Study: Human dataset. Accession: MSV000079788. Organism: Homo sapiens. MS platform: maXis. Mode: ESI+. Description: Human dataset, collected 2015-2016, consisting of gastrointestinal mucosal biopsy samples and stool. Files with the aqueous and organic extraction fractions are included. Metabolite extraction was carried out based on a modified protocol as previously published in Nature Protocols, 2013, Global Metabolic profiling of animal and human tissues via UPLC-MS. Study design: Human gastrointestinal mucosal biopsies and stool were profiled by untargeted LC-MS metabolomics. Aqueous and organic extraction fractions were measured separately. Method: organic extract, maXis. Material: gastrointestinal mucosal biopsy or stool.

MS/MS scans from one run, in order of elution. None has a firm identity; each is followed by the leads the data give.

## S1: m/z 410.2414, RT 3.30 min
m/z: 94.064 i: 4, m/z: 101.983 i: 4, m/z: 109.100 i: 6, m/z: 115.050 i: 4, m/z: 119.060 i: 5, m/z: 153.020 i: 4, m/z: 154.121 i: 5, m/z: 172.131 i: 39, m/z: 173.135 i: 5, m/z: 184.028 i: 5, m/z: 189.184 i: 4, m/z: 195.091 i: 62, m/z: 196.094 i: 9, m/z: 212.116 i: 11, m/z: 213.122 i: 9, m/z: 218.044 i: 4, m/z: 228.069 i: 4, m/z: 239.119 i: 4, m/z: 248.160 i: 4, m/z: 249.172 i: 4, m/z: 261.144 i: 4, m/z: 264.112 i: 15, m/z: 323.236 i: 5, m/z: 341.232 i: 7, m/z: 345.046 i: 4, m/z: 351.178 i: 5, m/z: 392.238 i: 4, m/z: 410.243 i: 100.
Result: By mass alone: 119.060 C7H7N2+, 109.100 C8H13+, 94.064 C6H8N+.

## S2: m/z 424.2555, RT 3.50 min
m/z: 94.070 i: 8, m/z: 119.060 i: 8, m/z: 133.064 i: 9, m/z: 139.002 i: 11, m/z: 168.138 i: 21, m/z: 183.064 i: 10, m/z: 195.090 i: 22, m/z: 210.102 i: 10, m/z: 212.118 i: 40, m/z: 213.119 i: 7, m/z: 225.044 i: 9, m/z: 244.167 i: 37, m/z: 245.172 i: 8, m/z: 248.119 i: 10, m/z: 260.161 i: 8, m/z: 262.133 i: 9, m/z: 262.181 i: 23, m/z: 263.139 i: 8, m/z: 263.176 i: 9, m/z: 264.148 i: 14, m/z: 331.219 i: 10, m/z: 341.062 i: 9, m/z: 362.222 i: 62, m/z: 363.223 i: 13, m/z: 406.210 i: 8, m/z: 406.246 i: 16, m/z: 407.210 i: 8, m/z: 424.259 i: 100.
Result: Neutral losses: H2O to 406.246. By mass alone: 168.138 C10H18NO+, 119.060 C7H7N2+.

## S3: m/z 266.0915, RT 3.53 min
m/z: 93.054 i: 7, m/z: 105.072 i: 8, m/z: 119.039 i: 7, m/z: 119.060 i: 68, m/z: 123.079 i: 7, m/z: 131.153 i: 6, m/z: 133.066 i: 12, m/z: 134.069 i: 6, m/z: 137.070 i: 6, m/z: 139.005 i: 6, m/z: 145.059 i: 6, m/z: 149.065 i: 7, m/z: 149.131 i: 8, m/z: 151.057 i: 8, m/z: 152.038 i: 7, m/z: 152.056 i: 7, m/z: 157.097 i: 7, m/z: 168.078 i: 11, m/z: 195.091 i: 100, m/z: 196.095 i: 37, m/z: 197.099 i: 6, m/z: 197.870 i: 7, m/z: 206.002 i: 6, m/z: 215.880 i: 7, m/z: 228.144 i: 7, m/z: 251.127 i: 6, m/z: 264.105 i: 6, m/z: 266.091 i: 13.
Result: By mass alone: 119.060 C7H7N2+, 93.054 C3H9O3+.

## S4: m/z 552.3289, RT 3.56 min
m/z: 59.059 i: 7, m/z: 97.062 i: 8, m/z: 101.016 i: 7, m/z: 104.106 i: 16 ion: C5H14NO+, m/z: 139.003 i: 10, m/z: 152.058 i: 7, m/z: 159.066 i: 7, m/z: 165.132 i: 7, m/z: 171.047 i: 7, m/z: 184.073 i: 100, m/z: 185.074 i: 7, m/z: 193.081 i: 7, m/z: 213.144 i: 8, m/z: 223.066 i: 8, m/z: 262.131 i: 7, m/z: 263.014 i: 8, m/z: 289.071 i: 7, m/z: 293.164 i: 11, m/z: 313.198 i: 7 ion: C17H29O5+, m/z: 329.107 i: 7, m/z: 374.163 i: 7, m/z: 412.211 i: 10, m/z: 413.215 i: 7, m/z: 436.192 i: 7, m/z: 462.226 i: 9, m/z: 536.272 i: 8, m/z: 537.387 i: 7, m/z: 552.324 i: 21 ion: precursor.
Result: Tentative composition C26H51NO9P+. Confidence 0.56.

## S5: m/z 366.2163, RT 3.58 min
m/z: 93.041 i: 7, m/z: 94.063 i: 8, m/z: 102.919 i: 8, m/z: 105.068 i: 6, m/z: 107.023 i: 7 ion: C5H3N2O+, m/z: 119.060 i: 33 ion: C7H7N2+, m/z: 123.080 i: 11 ion: C8H11O+, m/z: 132.074 i: 11, m/z: 134.059 i: 35 ion: C8H8NO+, m/z: 150.089 i: 13, m/z: 154.075 i: 6, m/z: 155.016 i: 6, m/z: 169.085 i: 6, m/z: 195.091 i: 20 ion: C13H11N2+ (C9H17NO2 lost), m/z: 203.142 i: 7 ion: C14H19O+ (C8H9N3O lost), m/z: 212.117 i: 96 ion: C13H14N3+ (C9H14O2 lost), m/z: 213.120 i: 14, m/z: 223.083 i: 6, m/z: 224.943 i: 6, m/z: 230.043 i: 6, m/z: 230.149 i: 8, m/z: 251.136 i: 10, m/z: 271.122 i: 7 ion: C19H15N2+ (C3H13NO2 lost), m/z: 277.115 i: 8, m/z: 337.208 i: 9, m/z: 348.209 i: 14, m/z: 359.246 i: 8, m/z: 366.216 i: 100 ion: precursor.
Result: Tentative composition C22H28N3O2+. Confidence 0.52.

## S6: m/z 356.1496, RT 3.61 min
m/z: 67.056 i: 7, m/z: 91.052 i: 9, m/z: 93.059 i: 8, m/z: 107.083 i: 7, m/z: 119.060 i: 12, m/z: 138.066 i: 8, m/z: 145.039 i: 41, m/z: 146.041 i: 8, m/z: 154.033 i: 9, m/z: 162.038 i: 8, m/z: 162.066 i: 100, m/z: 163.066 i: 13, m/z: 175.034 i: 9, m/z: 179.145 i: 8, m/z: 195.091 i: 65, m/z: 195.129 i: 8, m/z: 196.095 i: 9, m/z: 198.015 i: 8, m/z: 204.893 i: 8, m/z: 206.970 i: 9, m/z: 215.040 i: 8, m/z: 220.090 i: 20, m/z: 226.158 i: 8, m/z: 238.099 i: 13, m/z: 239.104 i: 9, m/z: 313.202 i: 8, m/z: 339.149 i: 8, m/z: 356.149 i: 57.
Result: By mass alone: 119.060 C7H7N2+.

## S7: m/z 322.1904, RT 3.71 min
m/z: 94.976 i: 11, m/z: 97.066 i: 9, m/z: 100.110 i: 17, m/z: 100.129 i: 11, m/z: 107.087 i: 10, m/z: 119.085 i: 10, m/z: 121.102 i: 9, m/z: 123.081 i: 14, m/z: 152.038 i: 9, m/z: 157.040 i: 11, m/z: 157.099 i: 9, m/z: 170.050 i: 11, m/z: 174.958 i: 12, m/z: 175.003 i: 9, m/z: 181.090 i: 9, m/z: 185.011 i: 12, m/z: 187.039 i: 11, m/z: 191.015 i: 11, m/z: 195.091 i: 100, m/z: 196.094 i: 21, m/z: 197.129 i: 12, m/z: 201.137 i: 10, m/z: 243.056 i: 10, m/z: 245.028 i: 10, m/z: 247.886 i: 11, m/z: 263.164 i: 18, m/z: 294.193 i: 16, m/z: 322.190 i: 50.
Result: Tentative formulas, best first: C20H24N3O+ (score 0.28, explains 32%). By mass alone: 123.081 C8H11O+, 119.085 C9H11+.

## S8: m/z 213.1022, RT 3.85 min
m/z: 77.039 i: 2, m/z: 92.048 i: 11 ion: C6H6N+ (C7H7NO lost), m/z: 92.063 i: 3, m/z: 93.056 i: 26 ion: C6H7N+•, m/z: 94.065 i: 100 ion: C6H8N+ (C7H5NO lost), m/z: 95.069 i: 9, m/z: 99.058 i: 3, m/z: 101.044 i: 3, m/z: 109.101 i: 3, m/z: 110.104 i: 3, m/z: 114.092 i: 3, m/z: 115.054 i: 3, m/z: 119.059 i: 6, m/z: 120.044 i: 10 ion: C7H6NO+ (C6H7N lost), m/z: 137.996 i: 2, m/z: 142.979 i: 3, m/z: 147.999 i: 3, m/z: 194.088 i: 4, m/z: 195.095 i: 3, m/z: 196.092 i: 4, m/z: 201.163 i: 2, m/z: 213.101 i: 15 ion: precursor.
Result: [M+H]+ of C13H12N2O, probably 1,3-Diphenylurea, O=C(Nc1ccccc1)Nc1ccccc1. Class: Benzene and substituted derivatives. Confidence 0.84.
Ranked candidates for C13H12N2O [M+H]+: 1,3-Diphenylurea, O=C(Nc1ccccc1)Nc1ccccc1: 84% | N,2-diphenyloxaziridin-3-amine, c1ccc(NC2ON2c2ccccc2)cc1: 3% | other: 13%

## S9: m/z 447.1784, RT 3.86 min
m/z: 106.071 i: 7, m/z: 107.060 i: 6 ion: C6H7N2+, m/z: 133.063 i: 20 ion: C7H10NaO+, m/z: 134.066 i: 6, m/z: 147.042 i: 15, m/z: 173.081 i: 7, m/z: 186.946 i: 6, m/z: 195.089 i: 6 ion: C11H12N2Na+, m/z: 197.085 i: 6, m/z: 220.062 i: 7, m/z: 220.157 i: 7, m/z: 226.050 i: 7, m/z: 227.181 i: 6, m/z: 233.107 i: 6 ion: C16H13N2+, m/z: 235.085 i: 100, m/z: 236.087 i: 13, m/z: 237.113 i: 7 ion: C14H13N4+, m/z: 238.086 i: 7 ion: C15H12NO2+, m/z: 238.947 i: 6, m/z: 239.084 i: 6 ion: C19H11+, m/z: 249.055 i: 6, m/z: 267.169 i: 6, m/z: 272.055 i: 7, m/z: 290.074 i: 6, m/z: 291.109 i: 6 ion: C16H16N2NaO2+ (C10H8N2 lost), m/z: 311.140 i: 6, m/z: 313.202 i: 7, m/z: 341.237 i: 11.
Result: [2M+Na]+ of C13H12N2O, probably 1,3-Diphenylurea, O=C(Nc1ccccc1)Nc1ccccc1. Class: Benzene and substituted derivatives. This ion alone may not settle the call. Confidence 0.83.

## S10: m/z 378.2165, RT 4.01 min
m/z: 99.078 i: 2, m/z: 111.044 i: 2 ion: C6H7O2+, m/z: 118.065 i: 42 ion: C8H8N+, m/z: 119.067 i: 5, m/z: 121.025 i: 2, m/z: 133.062 i: 2, m/z: 134.095 i: 17 ion: C9H12N+, m/z: 149.097 i: 4, m/z: 162.090 i: 5 ion: C10H12NO+, m/z: 184.133 i: 2 ion: C10H18NO2+ (C13H10N2 lost), m/z: 187.085 i: 2 ion: C11H11N2O+ (C12H17NO lost), m/z: 195.091 i: 13 ion: C13H11N2+ (C10H17NO2 lost), m/z: 211.111 i: 3 ion: C15H15O+ (C8H13N3O lost), m/z: 212.120 i: 10 ion: C15H16O+•, m/z: 232.169 i: 15 ion: C15H22NO+ (C8H6N2O lost), m/z: 234.175 i: 2, m/z: 250.090 i: 3, m/z: 254.845 i: 2, m/z: 260.164 i: 2 ion: C16H22NO2+ (C7H6N2 lost), m/z: 262.134 i: 5, m/z: 264.113 i: 30 ion: C16H14N3O+ (C7H14O lost), m/z: 265.119 i: 27 ion: C16H15N3O+•, m/z: 266.122 i: 5, m/z: 280.141 i: 4, m/z: 281.149 i: 2, m/z: 285.133 i: 2, m/z: 331.214 i: 2, m/z: 378.217 i: 100 ion: precursor.
Result: Ion C23H28N3O2+, likely [M+H]+ of C23H27N3O2; structure open. This scan alone may not settle the call. Confidence 0.70.

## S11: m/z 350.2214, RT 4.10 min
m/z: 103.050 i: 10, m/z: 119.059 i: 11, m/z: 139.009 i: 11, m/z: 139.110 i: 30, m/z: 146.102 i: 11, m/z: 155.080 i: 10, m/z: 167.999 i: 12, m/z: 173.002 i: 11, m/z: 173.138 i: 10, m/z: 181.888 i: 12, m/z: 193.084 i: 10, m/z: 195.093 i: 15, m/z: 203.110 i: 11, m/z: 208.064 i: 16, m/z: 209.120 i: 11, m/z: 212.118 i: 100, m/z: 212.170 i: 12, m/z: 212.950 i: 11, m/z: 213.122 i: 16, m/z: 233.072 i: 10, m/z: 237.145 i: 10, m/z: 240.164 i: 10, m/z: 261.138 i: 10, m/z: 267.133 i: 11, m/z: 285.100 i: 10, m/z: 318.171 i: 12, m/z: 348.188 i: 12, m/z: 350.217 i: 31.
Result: By mass alone: 173.138 C7H17N4O+, 119.059 C7H7N2+.

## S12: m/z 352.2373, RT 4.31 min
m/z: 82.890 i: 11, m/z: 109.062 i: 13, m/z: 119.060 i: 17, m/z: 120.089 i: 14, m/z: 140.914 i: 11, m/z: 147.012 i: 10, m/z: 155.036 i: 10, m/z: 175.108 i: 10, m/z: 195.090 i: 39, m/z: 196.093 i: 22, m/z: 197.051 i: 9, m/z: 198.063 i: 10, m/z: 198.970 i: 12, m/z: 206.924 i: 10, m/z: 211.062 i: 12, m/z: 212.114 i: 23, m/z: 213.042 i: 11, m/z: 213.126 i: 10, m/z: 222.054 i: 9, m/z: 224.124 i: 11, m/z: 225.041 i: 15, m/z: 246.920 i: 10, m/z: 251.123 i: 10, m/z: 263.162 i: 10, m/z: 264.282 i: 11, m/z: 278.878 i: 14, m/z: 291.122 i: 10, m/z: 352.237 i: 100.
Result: By mass alone: 119.060 C7H7N2+.

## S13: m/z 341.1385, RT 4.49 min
m/z: 72.064 i: 5, m/z: 92.048 i: 5, m/z: 119.060 i: 11 ion: C7H7N2+, m/z: 121.102 i: 5, m/z: 133.067 i: 8, m/z: 139.042 i: 4, m/z: 139.079 i: 4, m/z: 145.020 i: 4, m/z: 145.040 i: 29 ion: C8H5N2O+ (C13H12N2 lost), m/z: 146.043 i: 14, m/z: 148.813 i: 4, m/z: 171.031 i: 4, m/z: 178.069 i: 4, m/z: 186.995 i: 4, m/z: 193.099 i: 4, m/z: 195.091 i: 100 ion: C13H11N2+ (C8H6N2O lost), m/z: 196.094 i: 24, m/z: 203.028 i: 4, m/z: 205.107 i: 4, m/z: 225.014 i: 4, m/z: 227.130 i: 4, m/z: 238.094 i: 6, m/z: 239.973 i: 4, m/z: 268.914 i: 4, m/z: 278.145 i: 4, m/z: 280.157 i: 4, m/z: 283.187 i: 4, m/z: 341.137 i: 8 ion: precursor.
Result: Tentative composition C21H17N4O+. Confidence 0.52.
Ranked candidates for C21H16N4O [M+H]+: 1-phenyl-2,5-bis(phenylimino)imidazolidin-4-one, O=C1NC(=Nc2ccccc2)N(c2ccccc2)C1=Nc1ccccc1: 16% | other: 84%

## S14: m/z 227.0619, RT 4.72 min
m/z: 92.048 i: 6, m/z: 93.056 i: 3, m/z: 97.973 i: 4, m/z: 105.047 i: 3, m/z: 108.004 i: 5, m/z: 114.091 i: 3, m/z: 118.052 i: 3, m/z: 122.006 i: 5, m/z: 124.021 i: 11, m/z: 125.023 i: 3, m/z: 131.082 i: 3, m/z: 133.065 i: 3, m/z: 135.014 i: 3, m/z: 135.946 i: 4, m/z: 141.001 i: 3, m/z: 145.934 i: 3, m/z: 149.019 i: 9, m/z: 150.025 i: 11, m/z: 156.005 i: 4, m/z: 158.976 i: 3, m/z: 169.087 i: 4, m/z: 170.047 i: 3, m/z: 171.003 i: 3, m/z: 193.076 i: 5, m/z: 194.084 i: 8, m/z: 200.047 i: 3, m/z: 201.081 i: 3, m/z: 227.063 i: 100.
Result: Tentative composition C13H11N2S+. This spectrum alone may not be enough to confirm it.

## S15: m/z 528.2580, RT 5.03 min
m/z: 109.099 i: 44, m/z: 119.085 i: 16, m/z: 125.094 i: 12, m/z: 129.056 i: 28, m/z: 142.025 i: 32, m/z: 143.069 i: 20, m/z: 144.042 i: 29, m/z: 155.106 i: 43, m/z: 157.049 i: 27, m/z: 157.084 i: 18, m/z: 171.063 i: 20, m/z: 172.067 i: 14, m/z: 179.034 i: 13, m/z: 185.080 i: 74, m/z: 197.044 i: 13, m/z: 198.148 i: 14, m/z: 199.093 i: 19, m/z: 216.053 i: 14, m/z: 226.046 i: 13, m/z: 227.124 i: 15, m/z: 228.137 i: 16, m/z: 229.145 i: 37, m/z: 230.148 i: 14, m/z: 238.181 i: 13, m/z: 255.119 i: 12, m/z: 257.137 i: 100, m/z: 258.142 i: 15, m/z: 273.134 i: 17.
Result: By mass alone: 155.106 C9H15O2+, 119.085 C9H11+.
